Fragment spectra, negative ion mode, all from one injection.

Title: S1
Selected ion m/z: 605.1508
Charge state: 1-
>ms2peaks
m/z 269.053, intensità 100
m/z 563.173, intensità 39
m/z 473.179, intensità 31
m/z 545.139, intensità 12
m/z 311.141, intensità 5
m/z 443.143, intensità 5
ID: Best ion formula, uncertain: C28H29O15-. A better scan would help confirm this. tR 52.2 min. Energy setting: 35.

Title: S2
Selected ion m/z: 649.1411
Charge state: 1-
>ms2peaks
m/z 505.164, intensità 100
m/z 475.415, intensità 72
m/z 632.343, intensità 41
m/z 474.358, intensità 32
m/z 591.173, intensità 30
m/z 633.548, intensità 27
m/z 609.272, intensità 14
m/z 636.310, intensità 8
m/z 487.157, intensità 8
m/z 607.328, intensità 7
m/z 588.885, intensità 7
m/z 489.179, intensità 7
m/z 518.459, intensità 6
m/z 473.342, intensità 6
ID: Best ion formula, uncertain: C29H29O17-. Some main peaks are unassigned, so the spectrum may be mixed. tR 52.2 min. Energy setting: 35.

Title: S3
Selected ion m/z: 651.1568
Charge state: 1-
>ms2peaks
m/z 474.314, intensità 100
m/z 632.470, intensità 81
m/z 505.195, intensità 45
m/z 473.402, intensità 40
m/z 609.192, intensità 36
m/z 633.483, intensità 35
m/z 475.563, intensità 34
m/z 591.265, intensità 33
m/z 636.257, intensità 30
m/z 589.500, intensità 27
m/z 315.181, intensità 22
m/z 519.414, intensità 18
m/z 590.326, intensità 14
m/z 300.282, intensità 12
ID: Best ion formula, uncertain: C29H31O17-. A better scan would help confirm this. Some main peaks are unassigned, so the spectrum may be mixed. tR 52.3 min. Energy setting: 35.

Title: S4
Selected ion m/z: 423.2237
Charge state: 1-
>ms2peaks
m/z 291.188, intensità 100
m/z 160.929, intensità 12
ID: Composition C19H35O10-; not identified further. A better scan would help confirm this. Some main peaks are unassigned, so the spectrum may be mixed. tR 52.3 min. Energy setting: 35.

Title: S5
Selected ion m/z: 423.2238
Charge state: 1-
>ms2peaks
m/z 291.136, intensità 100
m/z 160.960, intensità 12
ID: Composition C19H35O10-; not identified further. A better scan would help confirm this. Some main peaks are unassigned, so the spectrum may be mixed. tR 52.4 min. Energy setting: 35.

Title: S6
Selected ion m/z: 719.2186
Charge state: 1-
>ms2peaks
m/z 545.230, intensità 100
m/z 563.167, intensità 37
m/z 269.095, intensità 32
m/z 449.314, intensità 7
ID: Tentative formulas, best first: C26H45N2O17P2- 0.14. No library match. tR 52.4 min. Energy setting: 35.

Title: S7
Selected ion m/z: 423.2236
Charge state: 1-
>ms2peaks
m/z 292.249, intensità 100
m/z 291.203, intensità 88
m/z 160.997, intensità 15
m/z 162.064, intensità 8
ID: Composition C19H35O10-; not identified further. A better scan would help confirm this. Some main peaks are unassigned, so the spectrum may be mixed. tR 52.5 min. Energy setting: 35.

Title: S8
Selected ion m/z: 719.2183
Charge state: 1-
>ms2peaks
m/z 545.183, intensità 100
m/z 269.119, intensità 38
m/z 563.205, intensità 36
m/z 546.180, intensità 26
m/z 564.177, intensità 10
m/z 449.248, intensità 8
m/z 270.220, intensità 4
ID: Tentative formulas, best first: C38H41O10P2- 0.19. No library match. tR 52.5 min. Energy setting: 35.

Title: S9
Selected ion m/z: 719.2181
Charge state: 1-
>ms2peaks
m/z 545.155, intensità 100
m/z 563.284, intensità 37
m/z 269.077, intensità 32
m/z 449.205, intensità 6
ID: Tentative formulas, best first: C26H45N2O17P2- 0.09. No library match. tR 52.5 min. Energy setting: 35.

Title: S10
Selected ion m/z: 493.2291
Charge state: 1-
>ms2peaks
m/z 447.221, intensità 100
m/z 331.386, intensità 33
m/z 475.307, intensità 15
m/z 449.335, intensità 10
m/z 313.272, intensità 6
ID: Best ion formula, uncertain: C22H37O12-. A better scan would help confirm this. tR 52.5 min. Energy setting: 35.

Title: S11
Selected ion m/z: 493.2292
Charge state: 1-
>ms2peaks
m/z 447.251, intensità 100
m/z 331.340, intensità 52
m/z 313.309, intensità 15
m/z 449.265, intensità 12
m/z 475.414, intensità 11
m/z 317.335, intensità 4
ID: Best ion formula, uncertain: C22H37O12-. A better scan would help confirm this. Some main peaks are unassigned, so the spectrum may be mixed. tR 52.6 min. Energy setting: 35.

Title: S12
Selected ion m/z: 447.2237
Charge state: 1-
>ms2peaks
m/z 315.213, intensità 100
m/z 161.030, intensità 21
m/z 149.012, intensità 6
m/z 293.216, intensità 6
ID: Best ion formula, uncertain: C21H35O10-. Another ion of the same compound would help confirm this. Some main peaks are unassigned, so the spectrum may be mixed. tR 52.6 min. Energy setting: 35.

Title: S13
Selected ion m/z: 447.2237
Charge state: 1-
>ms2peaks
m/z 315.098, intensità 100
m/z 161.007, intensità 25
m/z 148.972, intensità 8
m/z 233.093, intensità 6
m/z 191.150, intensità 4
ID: Best ion formula, uncertain: C21H35O10-. Another ion of the same compound would help confirm this. Some main peaks are unassigned, so the spectrum may be mixed. tR 52.6 min. Energy setting: 35.

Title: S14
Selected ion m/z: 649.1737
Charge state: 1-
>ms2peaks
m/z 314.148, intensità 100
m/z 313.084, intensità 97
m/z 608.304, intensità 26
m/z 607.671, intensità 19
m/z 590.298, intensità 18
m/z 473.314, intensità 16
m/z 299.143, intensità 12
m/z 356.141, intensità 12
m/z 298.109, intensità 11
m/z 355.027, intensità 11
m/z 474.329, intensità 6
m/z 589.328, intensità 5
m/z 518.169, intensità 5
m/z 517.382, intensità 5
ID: Tentative formulas, best first: C25H33N2O18- 0.09. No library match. tR 52.6 min. Energy setting: 35.

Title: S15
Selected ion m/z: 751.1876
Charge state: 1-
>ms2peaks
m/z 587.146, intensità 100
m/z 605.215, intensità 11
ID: Composition C37H35O17-; not identified further. A better scan would help confirm this. tR 53.1 min. Energy setting: 35.

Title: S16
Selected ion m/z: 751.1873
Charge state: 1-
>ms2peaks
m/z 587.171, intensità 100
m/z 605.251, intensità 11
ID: Composition C37H35O17-; not identified further. A better scan would help confirm this. Estimated probability 0.92. tR 53.1 min. Energy setting: 35.
Peaks:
m/z 587.171 C36H27O8-

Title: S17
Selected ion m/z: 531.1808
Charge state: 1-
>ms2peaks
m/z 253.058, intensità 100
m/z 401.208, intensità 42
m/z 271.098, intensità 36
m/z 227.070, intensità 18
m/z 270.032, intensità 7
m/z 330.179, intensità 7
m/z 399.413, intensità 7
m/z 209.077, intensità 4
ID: Tentative formulas, best first: C26H31N2O8S- 0.25. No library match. tR 53.1 min. Energy setting: 35.

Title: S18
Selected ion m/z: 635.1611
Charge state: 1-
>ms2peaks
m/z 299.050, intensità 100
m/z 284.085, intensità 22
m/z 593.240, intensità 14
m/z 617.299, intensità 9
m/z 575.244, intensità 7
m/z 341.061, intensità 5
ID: Best ion formula, uncertain: C29H31O16-. Estimated probability 0.77. tR 53.2 min. Energy setting: 35.
Structure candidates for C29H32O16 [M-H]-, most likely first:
COc1ccc(-c2cc(=O)c3c(O)cc(OC4OC(COC(C)=O)C(O)C(O)C4OC4OCC(O)(CO)C4O)cc3o2)cc1O, p=10%
COc1cc(-c2cc(=O)c3c(O)cc(OC4OC(COC(C)=O)C(O)C(O)C4OC4OCC(O)(CO)C4O)cc3o2)ccc1O, p=3%
something else, p=87%
Peaks:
m/z 284.085 C20H12O2-•

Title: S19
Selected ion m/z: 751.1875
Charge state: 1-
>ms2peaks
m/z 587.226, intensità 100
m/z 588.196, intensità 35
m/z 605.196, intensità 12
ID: Composition C37H35O17-; not identified further. A better scan would help confirm this. Estimated probability 0.92. tR 53.2 min. Energy setting: 35.

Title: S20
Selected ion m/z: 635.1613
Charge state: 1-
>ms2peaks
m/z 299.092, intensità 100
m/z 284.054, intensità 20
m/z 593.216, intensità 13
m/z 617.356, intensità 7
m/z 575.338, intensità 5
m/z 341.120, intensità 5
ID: Best ion formula, uncertain: C29H31O16-. A better scan would help confirm this. Estimated probability 0.75. tR 53.2 min. Energy setting: 35.
Peaks:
m/z 284.054 C12H12O8-•
m/z 299.092 C17H15O5-

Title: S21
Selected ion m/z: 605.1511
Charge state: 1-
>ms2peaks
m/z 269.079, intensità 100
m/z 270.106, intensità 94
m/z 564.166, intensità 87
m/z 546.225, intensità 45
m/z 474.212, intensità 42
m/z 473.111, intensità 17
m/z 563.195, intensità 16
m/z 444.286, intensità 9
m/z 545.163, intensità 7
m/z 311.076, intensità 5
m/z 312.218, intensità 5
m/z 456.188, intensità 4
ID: Best ion formula, uncertain: C28H29O15-. A better scan would help confirm this. tR 53.2 min. Energy setting: 35.

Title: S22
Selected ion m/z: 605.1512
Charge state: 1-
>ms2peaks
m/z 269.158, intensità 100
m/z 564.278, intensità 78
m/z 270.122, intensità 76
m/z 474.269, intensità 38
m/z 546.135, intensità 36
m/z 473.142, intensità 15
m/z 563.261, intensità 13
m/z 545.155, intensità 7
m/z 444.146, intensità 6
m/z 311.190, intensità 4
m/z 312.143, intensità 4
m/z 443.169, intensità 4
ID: Best ion formula, uncertain: C28H29O15-. A better scan would help confirm this. Some main peaks are unassigned, so the spectrum may be mixed. tR 53.3 min. Energy setting: 35.

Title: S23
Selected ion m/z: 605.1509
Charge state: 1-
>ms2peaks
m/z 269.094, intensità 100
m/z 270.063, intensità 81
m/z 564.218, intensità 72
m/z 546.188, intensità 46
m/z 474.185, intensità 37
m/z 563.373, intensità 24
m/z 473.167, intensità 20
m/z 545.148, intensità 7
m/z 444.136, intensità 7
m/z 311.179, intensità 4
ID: Best ion formula, uncertain: C28H29O15-. A better scan would help confirm this. Some main peaks are unassigned, so the spectrum may be mixed. tR 53.3 min. Energy setting: 35.

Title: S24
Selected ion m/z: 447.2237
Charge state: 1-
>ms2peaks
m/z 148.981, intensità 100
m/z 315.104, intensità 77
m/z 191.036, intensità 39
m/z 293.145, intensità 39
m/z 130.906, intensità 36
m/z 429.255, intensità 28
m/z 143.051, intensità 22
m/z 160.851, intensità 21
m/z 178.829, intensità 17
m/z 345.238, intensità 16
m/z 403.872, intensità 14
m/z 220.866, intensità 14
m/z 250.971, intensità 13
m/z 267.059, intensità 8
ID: Best ion formula, uncertain: C21H35O10-. A better scan would help confirm this. Some main peaks are unassigned, so the spectrum may be mixed. tR 53.3 min. Energy setting: 35.

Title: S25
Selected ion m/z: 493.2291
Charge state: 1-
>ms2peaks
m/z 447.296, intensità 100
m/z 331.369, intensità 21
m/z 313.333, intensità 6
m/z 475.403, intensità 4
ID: Best ion formula, uncertain: C22H37O12-. Another ion of the same compound would help confirm this. Some main peaks are unassigned, so the spectrum may be mixed. tR 53.3 min. Energy setting: 35.

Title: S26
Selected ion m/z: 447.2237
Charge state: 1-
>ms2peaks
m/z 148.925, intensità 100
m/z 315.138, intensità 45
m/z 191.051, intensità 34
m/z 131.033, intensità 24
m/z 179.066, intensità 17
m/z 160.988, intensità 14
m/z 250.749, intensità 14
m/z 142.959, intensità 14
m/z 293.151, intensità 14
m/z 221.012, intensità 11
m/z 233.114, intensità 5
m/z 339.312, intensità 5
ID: Best ion formula, uncertain: C21H35O10-. Some main peaks are unassigned, so the spectrum may be mixed. tR 53.4 min. Energy setting: 35.

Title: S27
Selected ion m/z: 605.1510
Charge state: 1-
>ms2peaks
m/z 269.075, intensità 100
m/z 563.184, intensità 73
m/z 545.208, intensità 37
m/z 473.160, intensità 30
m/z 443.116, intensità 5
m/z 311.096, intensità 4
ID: Best ion formula, uncertain: C28H29O15-. A better scan would help confirm this. Some main peaks are unassigned, so the spectrum may be mixed. tR 53.4 min. Energy setting: 35.

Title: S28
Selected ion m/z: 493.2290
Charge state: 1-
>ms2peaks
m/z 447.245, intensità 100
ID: Best ion formula, uncertain: C22H37O12-. Another ion of the same compound would help confirm this. Some main peaks are unassigned, so the spectrum may be mixed. tR 53.4 min. Energy setting: 35.

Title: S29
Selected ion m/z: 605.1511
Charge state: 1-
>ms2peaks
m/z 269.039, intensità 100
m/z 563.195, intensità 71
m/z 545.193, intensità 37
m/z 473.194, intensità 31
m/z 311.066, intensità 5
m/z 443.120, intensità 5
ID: Best ion formula, uncertain: C28H29O15-. A better scan would help confirm this. Some main peaks are unassigned, so the spectrum may be mixed. tR 53.4 min. Energy setting: 35.

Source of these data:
Listed for the study as a whole: Petroselinum crispum, blank sample
Instrument: LTQ-FT (Thermo Fisher Scientific)
Run details: organism: Petroselinum crispum; treatment: greenhouse grown, 34S labeled; cultivar: Paramount; tissue: shoot
Data set: LC-MS analysis of parsley
